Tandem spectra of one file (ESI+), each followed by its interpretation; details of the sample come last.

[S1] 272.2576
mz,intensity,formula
272.258,100,C16H34NO2+ precursor
254.245,12,
231.248,11,
230.247,95,C14H32NO+ (C2H2O lost)
212.236,14,C14H30N+ (C2H4O2 lost)
151.147,3,
95.087,3,
87.044,4,C4H7O2+ (C12H27N lost)
81.069,2,
Assignment: Likely formula C16H33NO2 ([M+H]+, ion C16H34NO2+). This scan alone may not settle the call. tR 293 s.
Possible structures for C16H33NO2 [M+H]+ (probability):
- 0.18 N-dodecyl-N-(2-hydroxyethyl)acetamide, CCCCCCCCCCCCN(CCO)C(C)=O
- 0.82 something else

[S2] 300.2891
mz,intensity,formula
300.286,11,C18H38NO2+ precursor
284.296,5,
283.284,21,
282.278,100,C18H36NO+ (H2O lost)
281.251,4,
265.260,4,
264.264,5,
252.271,9,
239.232,5,
226.177,6,
179.181,14,
179.140,4,
161.130,6,
149.135,4,
123.116,22,C9H15+ (C9H23NO2 lost)
109.100,40,C8H13+ (C10H25NO2 lost)
107.083,4,
97.099,8,
96.090,4,
95.085,41,C7H11+
83.083,8,
81.070,20,C6H9+
Assignment: Likely formula C18H37NO2 ([M+H]+, ion C18H38NO2+). tR 298 s.

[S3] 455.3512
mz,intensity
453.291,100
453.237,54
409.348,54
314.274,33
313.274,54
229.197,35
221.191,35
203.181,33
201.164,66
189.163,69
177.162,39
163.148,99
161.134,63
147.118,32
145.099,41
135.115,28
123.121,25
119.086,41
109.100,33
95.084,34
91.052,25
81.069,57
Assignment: Likely formula C30H46O3 ([M+H]+, ion C30H47O3+). tR 289 s.

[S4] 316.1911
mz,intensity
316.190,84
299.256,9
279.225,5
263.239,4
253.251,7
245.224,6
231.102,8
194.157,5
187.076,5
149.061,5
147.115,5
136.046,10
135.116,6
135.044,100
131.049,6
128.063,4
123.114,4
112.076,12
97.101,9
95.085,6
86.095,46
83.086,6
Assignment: Fragments with one fitting formula: 135.116 C10H15+, 97.101 C7H13+, 95.085 C7H11+, 83.086 C6H11+. No confident formula. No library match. tR 261 s.

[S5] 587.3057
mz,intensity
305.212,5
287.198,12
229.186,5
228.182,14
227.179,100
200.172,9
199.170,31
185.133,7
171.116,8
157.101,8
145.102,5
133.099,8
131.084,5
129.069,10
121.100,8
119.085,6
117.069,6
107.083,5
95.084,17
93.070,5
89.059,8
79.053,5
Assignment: Fragments with one fitting formula: 171.116 C13H15+, 157.101 C12H13+, 131.084 C10H11+, 129.069 C10H9+, 119.085 C9H11+, 117.069 C9H9+, 93.070 C7H9+. No confident formula. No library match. tR 270 s.

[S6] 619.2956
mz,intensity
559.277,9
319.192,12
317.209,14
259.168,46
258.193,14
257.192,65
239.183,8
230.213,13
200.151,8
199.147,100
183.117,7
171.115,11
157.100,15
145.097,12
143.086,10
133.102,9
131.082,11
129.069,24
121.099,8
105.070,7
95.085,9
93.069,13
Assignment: Fragments with one fitting formula: 145.097 C6H13N2O2+, 105.070 C8H9+, 95.085 C7H11+. No confident formula. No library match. tR 241 s.

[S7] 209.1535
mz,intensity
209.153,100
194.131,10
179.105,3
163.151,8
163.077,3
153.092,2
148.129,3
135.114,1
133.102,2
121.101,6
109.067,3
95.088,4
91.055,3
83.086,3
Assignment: Composition C13H21O2+; not identified further. tR 245 s.

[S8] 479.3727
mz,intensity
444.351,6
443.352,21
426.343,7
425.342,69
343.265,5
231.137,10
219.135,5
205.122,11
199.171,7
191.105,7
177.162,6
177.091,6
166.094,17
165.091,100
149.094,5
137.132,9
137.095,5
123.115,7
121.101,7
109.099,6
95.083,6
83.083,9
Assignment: Fragments with one fitting formula: 137.132 C10H17+, 137.095 C9H13O+. No confident formula. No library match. tR 290 s.

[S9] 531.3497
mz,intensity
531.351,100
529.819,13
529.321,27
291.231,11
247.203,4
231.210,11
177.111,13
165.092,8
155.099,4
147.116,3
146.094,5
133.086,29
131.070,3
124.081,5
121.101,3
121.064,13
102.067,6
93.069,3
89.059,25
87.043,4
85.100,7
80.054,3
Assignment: Fragments with one fitting formula: 147.116 C11H15+, 131.070 C6H11O3+, 121.101 C9H13+, 121.064 C8H9O+, 93.069 C7H9+. No confident formula. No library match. tR 313 s.

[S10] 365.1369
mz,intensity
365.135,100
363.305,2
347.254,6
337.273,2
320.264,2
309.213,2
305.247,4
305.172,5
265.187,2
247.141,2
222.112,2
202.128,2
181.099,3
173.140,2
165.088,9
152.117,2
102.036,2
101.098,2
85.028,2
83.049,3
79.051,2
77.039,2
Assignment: Fragments with one fitting formula: 152.117 C8H14N3+, 85.028 C4H5O2+. No confident formula. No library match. tR 296 s.

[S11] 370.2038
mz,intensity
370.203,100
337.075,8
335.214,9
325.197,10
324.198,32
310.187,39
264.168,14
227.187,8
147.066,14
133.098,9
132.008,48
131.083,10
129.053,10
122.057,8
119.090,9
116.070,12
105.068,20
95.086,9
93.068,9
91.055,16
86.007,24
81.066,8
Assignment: Composition C19H32NO4S+; not identified further. This scan alone may not settle the call. tR 213 s.

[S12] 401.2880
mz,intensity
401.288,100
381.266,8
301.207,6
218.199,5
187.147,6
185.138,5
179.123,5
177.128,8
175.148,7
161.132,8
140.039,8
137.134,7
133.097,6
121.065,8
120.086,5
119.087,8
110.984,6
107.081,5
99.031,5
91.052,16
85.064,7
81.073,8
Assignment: Fragments with one fitting formula: 161.132 C12H17+, 107.081 C3H11N2O2+. No confident formula. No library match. tR 275 s.

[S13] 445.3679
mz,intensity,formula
443.298,21,
205.123,4,
166.094,11,
165.090,100,C10H13O2+
137.096,9,C9H13O+
122.071,3,
109.100,2,
81.069,3,
Assignment: Likely formula C29H48O3 ([M+H]+, ion C29H49O3+). tR 330 s.
Possible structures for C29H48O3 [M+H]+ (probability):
- 0.09 Cc1c(C)c2c(c(C)c1O)CCC(C)(CCCC(C)CCCC(C)CCCC(C)C=O)O2 (in silico)
- 0.04 Cc1c(C)c2c(c(C)c1O)CCC(C)(CCCC(C)CCCC(C)CCCC1(C)CO1)O2 (in silico)
- 0.03 Cc1c(C)c2c(c(C)c1O)CC(=O)C(C)(CCCC(C)CCCC(C)CCCC(C)C)O2
- 0.84 something else

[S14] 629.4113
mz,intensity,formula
215.164,2,
177.112,5,C8H17O4+
172.141,10,
171.138,100,C10H19O2+
133.085,11,C6H13O3+
89.059,11,C4H9O2+
Assignment: Tentatively CCCCCCCC(=O)OCCOCCOCCOCCOCCOCCOCCOCCOCCOCCOCCO (C30H60O13, [M+H]+). tR 227 s.
Possible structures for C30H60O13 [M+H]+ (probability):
- 0.68 CCCCCCCC(=O)OCCOCCOCCOCCOCCOCCOCCOCCOCCOCCOCCO
- 0.07 CCCCC(CC)C(=O)OCCOCCOCCOCCOCCOCCOCCOCCOCCOCCOCCO
- 0.25 something else

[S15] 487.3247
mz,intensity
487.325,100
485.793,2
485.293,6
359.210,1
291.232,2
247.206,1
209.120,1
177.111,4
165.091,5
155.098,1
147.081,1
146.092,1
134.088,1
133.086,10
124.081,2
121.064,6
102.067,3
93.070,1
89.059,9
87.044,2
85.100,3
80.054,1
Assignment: Fragments with one fitting formula: 121.064 C8H9O+, 93.070 C7H9+, 89.059 C4H9O2+, 87.044 C4H7O2+, 85.100 C6H13+. Commonly read as 89.059 (polyethylene glycol unit), though other structures fit. No confident formula. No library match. tR 312 s.

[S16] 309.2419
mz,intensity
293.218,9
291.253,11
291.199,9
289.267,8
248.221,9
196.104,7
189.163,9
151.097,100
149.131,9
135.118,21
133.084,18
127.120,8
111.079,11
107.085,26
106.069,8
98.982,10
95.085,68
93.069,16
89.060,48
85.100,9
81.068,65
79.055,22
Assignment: Composition C19H33O3+; not identified further. This scan alone may not settle the call. tR 277 s.

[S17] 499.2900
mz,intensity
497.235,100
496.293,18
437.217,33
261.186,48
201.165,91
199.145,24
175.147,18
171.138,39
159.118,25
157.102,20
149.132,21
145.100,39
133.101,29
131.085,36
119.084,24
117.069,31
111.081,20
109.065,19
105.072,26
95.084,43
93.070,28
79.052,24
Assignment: Best ion formula, uncertain: C26H43O9+. tR 255 s.

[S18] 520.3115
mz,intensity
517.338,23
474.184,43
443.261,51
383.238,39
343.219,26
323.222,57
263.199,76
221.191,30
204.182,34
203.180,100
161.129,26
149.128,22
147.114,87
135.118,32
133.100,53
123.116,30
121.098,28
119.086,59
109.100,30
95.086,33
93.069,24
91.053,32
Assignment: Composition C25H46NO10+; not identified further. This scan alone may not settle the call. tR 275 s.

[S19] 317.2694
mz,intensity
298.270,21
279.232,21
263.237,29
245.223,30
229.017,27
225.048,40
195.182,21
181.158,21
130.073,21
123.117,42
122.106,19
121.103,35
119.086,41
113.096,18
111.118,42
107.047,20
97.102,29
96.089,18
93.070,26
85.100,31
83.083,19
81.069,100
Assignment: Losses from the precursor: 3 H2O to 263.237. Fragments with one fitting formula: 93.070 C7H9+, 81.069 C6H9+. No confident formula. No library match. tR 254 s.

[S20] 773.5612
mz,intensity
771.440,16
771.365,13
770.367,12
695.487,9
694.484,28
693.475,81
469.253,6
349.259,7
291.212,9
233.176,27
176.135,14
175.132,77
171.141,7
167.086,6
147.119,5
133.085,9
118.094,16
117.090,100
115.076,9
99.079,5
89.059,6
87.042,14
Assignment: Fragments with one fitting formula: 133.085 C6H13O3+, 117.090 C6H13O2+. No confident formula. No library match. tR 274 s.

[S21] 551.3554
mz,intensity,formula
551.355,100,C29H52NaO8+ precursor
493.274,1,C25H42NaO8+ (C4H10 lost)
466.251,1,C23H39NaO8+•
465.245,3,
425.218,1,
291.228,1,C17H32NaO2+
287.145,1,C12H24NaO6+
228.199,1,
227.201,5,
199.094,1,C8H16NaO4+
186.087,1,
177.110,1,
171.061,1,C6H12NaO4+
165.091,1,
156.076,1,
133.086,2,
127.036,1,C4H8NaO3+
124.080,1,
121.064,1,C8H9O+
105.070,1,C8H9+
95.084,1,C7H11+
89.058,2,
Assignment: Likely formula C29H52O8 ([M+Na]+, ion C29H52NaO8+). This scan alone may not settle the call. tR 317 s.
Possible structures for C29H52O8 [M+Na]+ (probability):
- 0.39 CCCCCCC(C)(C)c1ccc(OCCOCCOCCOCCOCCOCCOCCO)cc1
- 0.03 CCC(C)(C)CC(C)(C)c1ccc(OCCOCCOCCOCCOCCOCCOCCO)cc1 (in silico)
- 0.58 something else

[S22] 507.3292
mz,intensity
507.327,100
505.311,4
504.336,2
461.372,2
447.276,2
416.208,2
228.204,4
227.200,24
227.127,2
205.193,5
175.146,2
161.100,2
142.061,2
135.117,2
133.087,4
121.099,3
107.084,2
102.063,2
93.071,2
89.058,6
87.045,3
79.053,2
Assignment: Best ion formula, uncertain: C27H48NaO7+. tR 324 s.

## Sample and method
Organism: Homo sapiens
Instrument: maXis
Sample: method: maXis QTOF LC-MS
Dataset: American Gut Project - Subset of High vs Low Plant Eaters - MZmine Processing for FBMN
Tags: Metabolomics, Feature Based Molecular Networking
